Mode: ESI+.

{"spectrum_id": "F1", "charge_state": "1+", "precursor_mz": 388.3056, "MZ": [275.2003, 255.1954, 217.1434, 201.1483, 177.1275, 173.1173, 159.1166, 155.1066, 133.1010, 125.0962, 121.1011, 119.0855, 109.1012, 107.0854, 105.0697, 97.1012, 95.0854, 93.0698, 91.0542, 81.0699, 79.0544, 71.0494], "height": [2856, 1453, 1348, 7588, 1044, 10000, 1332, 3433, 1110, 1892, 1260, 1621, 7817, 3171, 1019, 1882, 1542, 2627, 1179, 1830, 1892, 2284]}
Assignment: C21H42NO5+; most likely C21H38O5 as [M+NH4]+. No structure assigned. Elutes at 11.7 min.
Assigned peaks: 275.2003 = C18H27O2+; 255.1954 = C15H27O3+; 217.1434 = C11H21O4+; 201.1483 = C11H21O3+; 177.1275 = C12H17O+; 173.1173 = C9H17O3+; 159.1166 = C12H15+; 155.1066 = C9H15O2+; 133.1010 = C10H13+; 125.0962 = C8H13O+; 121.1011 = C9H13+; 119.0855 = C9H11+; 109.1012 = C8H13+; 107.0854 = C8H11+; 105.0697 = C8H9+; 97.1012 = C7H13+; 95.0854 = C7H11+; 93.0698 = C7H9+; 91.0542 = C7H7+; 81.0699 = C6H9+; 79.0544 = C6H7+; 71.0494 = C4H7O+

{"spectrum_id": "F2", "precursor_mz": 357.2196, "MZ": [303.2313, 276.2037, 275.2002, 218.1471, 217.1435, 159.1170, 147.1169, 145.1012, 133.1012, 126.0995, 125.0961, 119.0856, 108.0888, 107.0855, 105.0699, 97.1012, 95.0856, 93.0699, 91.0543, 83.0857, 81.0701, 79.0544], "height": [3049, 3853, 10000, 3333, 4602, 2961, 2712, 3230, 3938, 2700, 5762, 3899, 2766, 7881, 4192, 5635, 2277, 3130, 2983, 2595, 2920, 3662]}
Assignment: Small ions: 159.1170 C12H15+, 147.1169 C11H15+, 145.1012 C11H13+, 133.1012 C10H13+, 125.0961 C8H13O+, 119.0856 C9H11+, 107.0855 C8H11+, 105.0699 C8H9+, 97.1012 C7H13+, 95.0856 C7H11+, 93.0699 C7H9+, 91.0543 C7H7+, 83.0857 C6H11+, 81.0701 C6H9+, 79.0544 C6H7+. Often a marker: 91.0543 (benzyl or tropylium); isomers are possible. Formula: undetermined. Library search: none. Elutes at 12.1 min.

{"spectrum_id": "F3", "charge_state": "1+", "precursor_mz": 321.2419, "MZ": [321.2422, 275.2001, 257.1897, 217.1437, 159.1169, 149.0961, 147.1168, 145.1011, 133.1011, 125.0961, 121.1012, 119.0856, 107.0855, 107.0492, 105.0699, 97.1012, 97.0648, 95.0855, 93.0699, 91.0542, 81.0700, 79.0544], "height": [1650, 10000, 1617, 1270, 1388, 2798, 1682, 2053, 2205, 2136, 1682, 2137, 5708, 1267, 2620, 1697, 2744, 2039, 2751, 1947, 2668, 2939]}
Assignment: A weak lead: FA 18:4;O ethyl ester, C20H32O3, [M+H]+. Elutes at 11.8 min.
Assigned peaks: 321.2422 = precursor; 275.2001 = C18H27O2+; 257.1897 = C18H25O+; 159.1169 = C12H15+; 149.0961 = C10H13O+; 147.1168 = C11H15+; 145.1011 = C11H13+; 133.1011 = C10H13+; 125.0961 = C8H13O+; 121.1012 = C9H13+; 119.0856 = C9H11+; 107.0855 = C8H11+; 107.0492 = C7H7O+; 105.0699 = C8H9+; 97.1012 = C7H13+; 97.0648 = C6H9O+; 95.0855 = C7H11+; 93.0699 = C7H9+; 91.0542 = C7H7+; 81.0700 = C6H9+; 79.0544 = C6H7+

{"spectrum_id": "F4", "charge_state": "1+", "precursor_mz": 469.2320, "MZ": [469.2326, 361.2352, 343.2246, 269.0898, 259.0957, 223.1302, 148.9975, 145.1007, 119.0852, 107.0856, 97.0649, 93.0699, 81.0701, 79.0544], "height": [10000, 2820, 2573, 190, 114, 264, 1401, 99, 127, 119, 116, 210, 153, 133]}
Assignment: Tentative composition C22H39NaO7P+. Another ion of the same compound would help confirm this. Elutes at 11.9 min.
Assigned peaks: 469.2326 = precursor; 361.2352 = C20H34NaO4+; 223.1302 = C11H20NaO3+; 148.9975 = C2H7NaO4P+; 119.0852 = C9H11+; 107.0856 = C8H11+; 97.0649 = C6H9O+; 93.0699 = C7H9+; 81.0701 = C6H9+; 79.0544 = C6H7+

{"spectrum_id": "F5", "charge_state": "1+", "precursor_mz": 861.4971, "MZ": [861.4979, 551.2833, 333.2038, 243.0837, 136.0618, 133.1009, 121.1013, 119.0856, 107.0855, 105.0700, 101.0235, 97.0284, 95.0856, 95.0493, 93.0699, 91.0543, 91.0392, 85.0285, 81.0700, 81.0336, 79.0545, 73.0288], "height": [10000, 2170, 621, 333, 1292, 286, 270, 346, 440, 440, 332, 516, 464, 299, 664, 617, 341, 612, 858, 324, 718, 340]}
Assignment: Small ions: 136.0618 C5H6N5+, 133.1009 C10H13+, 121.1013 C9H13+, 119.0856 C9H11+, 107.0855 C8H11+, 105.0700 C8H9+, 101.0235 C4H5O3+, 97.0284 C5H5O2+, 95.0856 C7H11+, 95.0493 C6H7O+, 93.0699 C7H9+, 91.0543 C7H7+, 91.0392 C3H7O3+, 85.0285 C4H5O2+, 81.0700 C6H9+, 81.0336 C5H5O+, 79.0545 C6H7+, 73.0288 C3H5O2+. Often a marker: 136.0618 (protonated adenine), 91.0543 (benzyl or tropylium); isomers are possible. Formula: undetermined. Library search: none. Elutes at 12.0 min.

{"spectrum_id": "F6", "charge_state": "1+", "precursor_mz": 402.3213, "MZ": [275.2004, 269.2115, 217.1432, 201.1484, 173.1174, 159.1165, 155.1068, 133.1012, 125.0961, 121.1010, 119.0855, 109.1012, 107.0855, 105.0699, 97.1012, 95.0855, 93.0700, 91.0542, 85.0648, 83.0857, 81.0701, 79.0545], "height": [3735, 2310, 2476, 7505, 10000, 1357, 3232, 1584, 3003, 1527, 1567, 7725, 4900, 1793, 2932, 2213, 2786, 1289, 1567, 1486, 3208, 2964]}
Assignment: Tentative composition C22H44NO5+. Elutes at 12.1 min.
Assigned peaks: 269.2115 = C16H29O3+; 217.1432 = C11H21O4+; 201.1484 = C11H21O3+; 173.1174 = C9H17O3+; 159.1165 = C12H15+; 155.1068 = C9H15O2+; 133.1012 = C10H13+; 125.0961 = C8H13O+; 121.1010 = C9H13+; 119.0855 = C9H11+; 109.1012 = C8H13+; 107.0855 = C8H11+; 105.0699 = C8H9+; 97.1012 = C7H13+; 95.0855 = C7H11+; 93.0700 = C7H9+; 91.0542 = C7H7+; 85.0648 = C5H9O+; 83.0857 = C6H11+; 81.0701 = C6H9+; 79.0545 = C6H7+

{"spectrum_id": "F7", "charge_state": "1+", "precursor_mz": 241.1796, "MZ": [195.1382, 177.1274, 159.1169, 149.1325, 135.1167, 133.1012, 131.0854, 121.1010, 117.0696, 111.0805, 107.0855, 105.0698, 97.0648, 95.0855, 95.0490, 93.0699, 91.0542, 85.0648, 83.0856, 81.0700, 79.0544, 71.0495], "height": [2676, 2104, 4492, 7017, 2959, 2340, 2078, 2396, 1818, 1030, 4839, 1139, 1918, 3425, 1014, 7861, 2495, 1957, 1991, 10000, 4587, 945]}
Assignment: A weak lead: FA 12:2;O ethyl ester, C14H24O3, [M+H]+. Elutes at 11.7 min.
Assigned peaks: 195.1382 = C12H19O2+; 177.1274 = C12H17O+; 159.1169 = C12H15+; 149.1325 = C11H17+; 135.1167 = C10H15+; 131.0854 = C10H11+; 121.1010 = C9H13+; 117.0696 = C9H9+; 111.0805 = C7H11O+; 107.0855 = C8H11+; 105.0698 = C8H9+; 97.0648 = C6H9O+; 95.0855 = C7H11+; 95.0490 = C6H7O+; 93.0699 = C7H9+; 91.0542 = C7H7+; 85.0648 = C5H9O+; 83.0856 = C6H11+; 81.0700 = C6H9+; 79.0544 = C6H7+; 71.0495 = C4H7O+

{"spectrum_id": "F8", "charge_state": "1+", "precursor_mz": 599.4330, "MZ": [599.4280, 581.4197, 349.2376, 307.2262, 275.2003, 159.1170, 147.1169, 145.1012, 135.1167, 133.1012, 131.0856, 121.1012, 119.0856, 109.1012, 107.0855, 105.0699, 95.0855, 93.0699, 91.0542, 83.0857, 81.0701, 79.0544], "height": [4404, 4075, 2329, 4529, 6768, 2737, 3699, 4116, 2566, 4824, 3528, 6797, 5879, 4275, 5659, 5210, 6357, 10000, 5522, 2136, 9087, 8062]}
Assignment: Small ions: 159.1170 C12H15+, 147.1169 C11H15+, 145.1012 C11H13+, 135.1167 C10H15+, 133.1012 C10H13+, 131.0856 C10H11+, 121.1012 C9H13+, 119.0856 C9H11+, 109.1012 C8H13+, 107.0855 C8H11+, 105.0699 C8H9+, 95.0855 C7H11+, 93.0699 C7H9+, 91.0542 C7H7+, 83.0857 C6H11+, 81.0701 C6H9+, 79.0544 C6H7+. Often a marker: 91.0542 (benzyl or tropylium); isomers are possible. Formula candidates: C34H63O6S+ (score 0.21, explains 96%). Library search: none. Elutes at 12.2 min.

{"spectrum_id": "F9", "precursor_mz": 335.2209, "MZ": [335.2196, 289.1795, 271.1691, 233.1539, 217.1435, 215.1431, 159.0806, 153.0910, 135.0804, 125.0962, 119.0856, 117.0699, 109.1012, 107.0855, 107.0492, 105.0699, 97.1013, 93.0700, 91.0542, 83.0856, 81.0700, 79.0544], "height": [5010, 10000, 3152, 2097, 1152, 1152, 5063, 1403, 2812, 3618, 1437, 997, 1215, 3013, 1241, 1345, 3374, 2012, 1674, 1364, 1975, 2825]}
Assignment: Precursor loses C2H6O to 289.1795. Formula candidates: C20H31O4+ (score 0.90, explains 100%). If right, neutral C20H30O4, [M+H]+. If C20H31O4+: peaks explained: 289.1795 C18H25O3+, 271.1691 C18H23O2+, 233.1539 C15H21O2+, 217.1435 C11H21O4+, 215.1431 C15H19O+, 159.0806 C11H11O+, 153.0910 C9H13O2+, 135.0804 C9H11O+, 125.0962 C8H13O+, 119.0856 C9H11+, 117.0699 C9H9+, 109.1012 C8H13+, 107.0855 C8H11+, 107.0492 C7H7O+, 105.0699 C8H9+, 97.1013 C7H13+, 93.0700 C7H9+, 91.0542 C7H7+, 83.0856 C6H11+, 81.0700 C6H9+, 79.0544 C6H7+. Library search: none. Elutes at 12.2 min.

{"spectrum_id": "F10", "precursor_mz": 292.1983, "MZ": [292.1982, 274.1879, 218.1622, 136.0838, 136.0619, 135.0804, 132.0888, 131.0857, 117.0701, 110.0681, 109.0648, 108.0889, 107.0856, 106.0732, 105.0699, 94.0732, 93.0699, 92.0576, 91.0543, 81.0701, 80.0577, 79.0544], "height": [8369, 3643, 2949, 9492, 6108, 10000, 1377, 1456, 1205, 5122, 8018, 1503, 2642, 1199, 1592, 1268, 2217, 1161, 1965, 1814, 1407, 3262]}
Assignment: Ion formula C18H27O3+; adduct and structure open. The selected precursor is its M+1 isotope peak. Elutes at 12.1 min.

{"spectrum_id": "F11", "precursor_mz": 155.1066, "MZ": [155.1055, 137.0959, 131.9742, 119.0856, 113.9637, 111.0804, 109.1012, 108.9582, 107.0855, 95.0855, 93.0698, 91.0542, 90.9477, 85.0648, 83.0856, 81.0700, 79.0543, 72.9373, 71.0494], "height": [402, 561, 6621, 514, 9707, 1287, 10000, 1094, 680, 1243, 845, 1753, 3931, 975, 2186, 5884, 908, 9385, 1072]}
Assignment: C9H15O2+; most likely C9H14O2 as [M+H]+. No structure assigned. Much of the strong signal is not assigned to this ion. Elutes at 11.7 min.

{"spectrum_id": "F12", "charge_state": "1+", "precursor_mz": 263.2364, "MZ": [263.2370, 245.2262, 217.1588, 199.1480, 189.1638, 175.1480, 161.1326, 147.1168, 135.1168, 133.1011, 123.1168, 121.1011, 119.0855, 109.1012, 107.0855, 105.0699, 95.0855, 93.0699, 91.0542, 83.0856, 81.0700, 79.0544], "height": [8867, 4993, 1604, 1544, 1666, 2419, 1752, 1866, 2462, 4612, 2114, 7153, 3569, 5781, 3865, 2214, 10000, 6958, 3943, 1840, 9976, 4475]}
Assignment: Ion formula C18H31O+; adduct and structure open. Elutes at 11.8 min.
Assigned peaks: 263.2370 = precursor; 245.2262 = C18H29+; 189.1638 = C14H21+; 175.1480 = C13H19+; 161.1326 = C12H17+; 147.1168 = C11H15+; 135.1168 = C10H15+; 133.1011 = C10H13+; 123.1168 = C9H15+; 121.1011 = C9H13+; 119.0855 = C9H11+; 109.1012 = C8H13+; 107.0855 = C8H11+; 105.0699 = C8H9+; 95.0855 = C7H11+; 93.0699 = C7H9+; 91.0542 = C7H7+; 83.0856 = C6H11+; 81.0700 = C6H9+; 79.0544 = C6H7+

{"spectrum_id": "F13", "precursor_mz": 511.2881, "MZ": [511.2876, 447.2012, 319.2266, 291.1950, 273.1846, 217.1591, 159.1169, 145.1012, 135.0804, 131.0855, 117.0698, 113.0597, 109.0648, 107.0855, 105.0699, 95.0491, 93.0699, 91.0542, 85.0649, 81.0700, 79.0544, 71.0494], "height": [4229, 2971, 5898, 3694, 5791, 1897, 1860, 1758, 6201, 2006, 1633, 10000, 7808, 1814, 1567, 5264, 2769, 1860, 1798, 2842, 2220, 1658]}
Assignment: Tentative composition C27H43O9+. This scan alone may not settle the call. Elutes at 11.7 min.
Assigned peaks: 511.2876 = precursor; 319.2266 = C20H31O3+; 291.1950 = C18H27O3+; 273.1846 = C18H25O2+; 217.1591 = C15H21O+; 159.1169 = C12H15+; 145.1012 = C11H13+; 135.0804 = C9H11O+; 131.0855 = C10H11+; 117.0698 = C9H9+; 113.0597 = C6H9O2+; 109.0648 = C7H9O+; 107.0855 = C8H11+; 105.0699 = C8H9+; 95.0491 = C6H7O+; 93.0699 = C7H9+; 91.0542 = C7H7+; 85.0649 = C5H9O+; 81.0700 = C6H9+; 79.0544 = C6H7+; 71.0494 = C4H7O+

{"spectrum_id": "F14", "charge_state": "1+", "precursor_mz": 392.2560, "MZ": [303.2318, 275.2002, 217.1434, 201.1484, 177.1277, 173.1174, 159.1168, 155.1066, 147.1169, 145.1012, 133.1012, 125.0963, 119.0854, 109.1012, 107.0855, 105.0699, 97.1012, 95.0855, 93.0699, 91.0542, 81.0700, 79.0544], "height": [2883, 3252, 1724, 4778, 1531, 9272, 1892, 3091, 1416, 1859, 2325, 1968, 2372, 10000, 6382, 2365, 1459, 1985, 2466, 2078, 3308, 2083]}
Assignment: Small ions: 173.1174 C9H17O3+, 159.1168 C12H15+, 155.1066 C9H15O2+, 147.1169 C11H15+, 145.1012 C11H13+, 133.1012 C10H13+, 125.0963 C8H13O+, 119.0854 C9H11+, 109.1012 C8H13+, 107.0855 C8H11+, 105.0699 C8H9+, 97.1012 C7H13+, 95.0855 C7H11+, 93.0699 C7H9+, 91.0542 C7H7+, 81.0700 C6H9+, 79.0544 C6H7+. Often a marker: 91.0542 (benzyl or tropylium); isomers are possible. Formula candidates: C19H39NO5P+ (score 0.19, explains 100%). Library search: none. Elutes at 12.1 min.

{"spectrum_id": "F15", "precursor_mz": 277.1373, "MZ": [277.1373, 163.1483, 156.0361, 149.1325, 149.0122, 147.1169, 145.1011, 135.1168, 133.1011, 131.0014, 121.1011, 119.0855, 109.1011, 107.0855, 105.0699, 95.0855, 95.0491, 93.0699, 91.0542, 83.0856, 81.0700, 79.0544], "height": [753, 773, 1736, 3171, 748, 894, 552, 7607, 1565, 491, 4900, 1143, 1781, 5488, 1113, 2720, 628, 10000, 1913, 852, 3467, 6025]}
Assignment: Small ions: 163.1483 C12H19+, 149.1325 C11H17+, 147.1169 C11H15+, 145.1011 C11H13+, 135.1168 C10H15+, 133.1011 C10H13+, 121.1011 C9H13+, 119.0855 C9H11+, 109.1011 C8H13+, 107.0855 C8H11+, 105.0699 C8H9+, 95.0855 C7H11+, 95.0491 C6H7O+, 93.0699 C7H9+, 91.0542 C7H7+, 83.0856 C6H11+, 81.0700 C6H9+, 79.0544 C6H7+. Often a marker: 91.0542 (benzyl or tropylium); isomers are possible. Formula candidates: C15H21N2OS+ (score 0.22, explains 93%). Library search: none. Elutes at 11.8 min.

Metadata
Sample origin: Solanum lycopersicum
Acquired on: Q Exactive
Method: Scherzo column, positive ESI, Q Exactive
Material: Leaves
Extract: methanol-water (1:1)
Data set: Tomato Endophyte Positive Mode
Keywords: Tomato, Endophyte
Accession: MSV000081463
